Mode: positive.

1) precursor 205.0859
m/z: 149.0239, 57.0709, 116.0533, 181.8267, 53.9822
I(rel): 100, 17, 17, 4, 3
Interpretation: By mass alone: 57.0709 C4H9+. RT 19.0 min.

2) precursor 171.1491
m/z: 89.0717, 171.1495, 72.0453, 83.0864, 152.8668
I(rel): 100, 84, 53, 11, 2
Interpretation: By mass alone: 89.0717 C3H9N2O+, 83.0864 C6H11+, 72.0453 C3H6NO+. RT 19.0 min.

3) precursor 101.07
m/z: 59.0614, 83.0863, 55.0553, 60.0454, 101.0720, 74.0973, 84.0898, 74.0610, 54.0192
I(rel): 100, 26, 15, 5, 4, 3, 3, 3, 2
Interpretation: By mass alone: 59.0614 C2H7N2+, 55.0553 C4H7+. RT 19.0 min.

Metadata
Organism: Sphingomonas_sp
Instrument: Q Exactive
Preparation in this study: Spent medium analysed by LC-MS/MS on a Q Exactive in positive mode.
Strain: URHD0057
Material: spent medium
Treatment: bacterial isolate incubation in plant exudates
Method: Q Exactive, positive mode, LC-MS/MS
Title: Avena isolates exudates uptake
